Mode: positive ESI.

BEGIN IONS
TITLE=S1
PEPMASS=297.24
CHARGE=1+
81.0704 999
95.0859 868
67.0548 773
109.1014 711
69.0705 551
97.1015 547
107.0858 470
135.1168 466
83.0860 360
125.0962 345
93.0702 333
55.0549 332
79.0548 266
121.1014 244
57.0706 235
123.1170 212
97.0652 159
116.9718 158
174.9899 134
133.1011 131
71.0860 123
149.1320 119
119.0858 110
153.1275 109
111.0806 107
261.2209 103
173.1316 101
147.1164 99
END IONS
Small ions: 97.1015 C7H13+, 97.0652 C6H9O+, 95.0859 C7H11+, 93.0702 C7H9+, 83.0860 C6H11+, 81.0704 C6H9+, 79.0548 C6H7+, 71.0860 C5H11+, 69.0705 C5H9+, 67.0548 C5H7+, 57.0706 C4H9+, 55.0549 C4H7+. tR 6.2 min.

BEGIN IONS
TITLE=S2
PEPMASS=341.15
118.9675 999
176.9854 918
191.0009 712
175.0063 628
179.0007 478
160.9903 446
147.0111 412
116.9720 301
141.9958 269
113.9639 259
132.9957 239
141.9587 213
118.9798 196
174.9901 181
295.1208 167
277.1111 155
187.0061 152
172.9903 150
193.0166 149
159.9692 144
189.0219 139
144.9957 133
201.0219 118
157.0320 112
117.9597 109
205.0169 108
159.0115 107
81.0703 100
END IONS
Small ions: 81.0703 C6H9+. tR 6.2 min.

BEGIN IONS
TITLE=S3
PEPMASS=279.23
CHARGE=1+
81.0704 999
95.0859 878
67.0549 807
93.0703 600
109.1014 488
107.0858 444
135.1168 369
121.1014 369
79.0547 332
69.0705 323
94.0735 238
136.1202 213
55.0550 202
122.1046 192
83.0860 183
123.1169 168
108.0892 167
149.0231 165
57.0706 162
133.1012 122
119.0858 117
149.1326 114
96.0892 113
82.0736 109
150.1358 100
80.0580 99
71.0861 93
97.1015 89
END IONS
Small ions: 149.1326 C11H17+, 97.1015 C7H13+, 83.0860 C6H11+, 79.0547 C6H7+, 71.0861 C5H11+, 69.0705 C5H9+, 67.0549 C5H7+, 57.0706 C4H9+, 55.0550 C4H7+. tR 6.3 min.

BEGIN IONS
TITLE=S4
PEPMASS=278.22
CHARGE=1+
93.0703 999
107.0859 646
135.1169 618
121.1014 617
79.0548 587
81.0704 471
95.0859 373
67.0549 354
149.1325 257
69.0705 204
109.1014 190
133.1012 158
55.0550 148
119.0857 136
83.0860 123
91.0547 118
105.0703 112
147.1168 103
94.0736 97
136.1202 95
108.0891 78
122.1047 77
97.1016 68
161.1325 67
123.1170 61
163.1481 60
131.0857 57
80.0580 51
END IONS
The ion is C18H29O2+. Class: Fatty Acyls. What was isolated is the M+1 isotope of that ion. (p = 0.93). tR 6.3 min.

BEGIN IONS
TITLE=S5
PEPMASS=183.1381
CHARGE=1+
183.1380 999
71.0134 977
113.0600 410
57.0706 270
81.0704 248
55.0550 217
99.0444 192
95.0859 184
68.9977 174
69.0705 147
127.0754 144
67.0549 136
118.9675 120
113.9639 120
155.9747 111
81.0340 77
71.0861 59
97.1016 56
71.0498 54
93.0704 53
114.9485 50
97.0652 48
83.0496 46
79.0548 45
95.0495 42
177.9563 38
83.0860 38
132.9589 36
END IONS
Small ions: 113.0600 C6H9O2+, 99.0444 C5H7O2+, 97.1016 C7H13+, 95.0859 C7H11+, 93.0704 C7H9+, 81.0704 C6H9+, 81.0340 C5H5O+, 71.0861 C5H11+, 71.0498 C4H7O+, 71.0134 C3H3O2+, 69.0705 C5H9+, 67.0549 C5H7+, 57.0706 C4H9+, 55.0550 C4H7+. tR 6.3 min.

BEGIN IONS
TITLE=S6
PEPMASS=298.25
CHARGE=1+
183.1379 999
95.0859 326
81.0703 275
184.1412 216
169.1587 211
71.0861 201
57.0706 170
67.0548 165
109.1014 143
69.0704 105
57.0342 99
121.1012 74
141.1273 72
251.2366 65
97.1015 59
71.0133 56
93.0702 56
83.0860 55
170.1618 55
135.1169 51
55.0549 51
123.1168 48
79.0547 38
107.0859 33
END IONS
Small ions: 109.1014 C8H13+, 97.1015 C7H13+, 95.0859 C7H11+, 93.0702 C7H9+, 83.0860 C6H11+, 81.0703 C6H9+, 71.0861 C5H11+, 71.0133 C3H3O2+, 69.0704 C5H9+, 67.0548 C5H7+, 57.0706 C4H9+, 57.0342 C3H5O+, 55.0549 C4H7+. tR 6.3 min.

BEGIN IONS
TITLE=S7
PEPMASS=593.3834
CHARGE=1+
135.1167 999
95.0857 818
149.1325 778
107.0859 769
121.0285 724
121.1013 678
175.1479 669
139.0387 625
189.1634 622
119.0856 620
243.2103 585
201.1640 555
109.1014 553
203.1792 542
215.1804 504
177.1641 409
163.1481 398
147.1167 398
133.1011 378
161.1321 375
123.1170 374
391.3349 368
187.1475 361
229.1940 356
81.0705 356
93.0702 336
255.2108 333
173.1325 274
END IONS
Small ions: 173.1325 C13H17+, 163.1481 C12H19+, 161.1321 C12H17+, 149.1325 C11H17+, 119.0856 C9H11+, 109.1014 C8H13+, 107.0859 C8H11+, 95.0857 C7H11+, 93.0702 C7H9+, 81.0705 C6H9+. tR 6.3 min.

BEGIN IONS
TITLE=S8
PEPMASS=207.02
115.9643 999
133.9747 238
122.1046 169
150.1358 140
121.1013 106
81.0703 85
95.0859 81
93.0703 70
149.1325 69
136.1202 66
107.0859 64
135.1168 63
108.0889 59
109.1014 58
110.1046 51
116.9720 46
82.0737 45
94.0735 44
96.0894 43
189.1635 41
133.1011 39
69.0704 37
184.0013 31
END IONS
No confident match or formula. tR 6.3 min.

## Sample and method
Source: Euphorbiaceae
Instrument: Q-Exactive Plus
Study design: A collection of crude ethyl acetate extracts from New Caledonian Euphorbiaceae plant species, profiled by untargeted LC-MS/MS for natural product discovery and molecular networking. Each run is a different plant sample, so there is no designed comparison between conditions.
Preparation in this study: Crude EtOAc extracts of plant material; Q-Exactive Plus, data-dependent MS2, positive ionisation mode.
Material: plant crude extract
Setting: New Caledonia
Method: Q-Exactive Plus, ddMS2, positive mode
Extract: ethyl acetate
Title: New Caledonian Euphorbiaceae part1
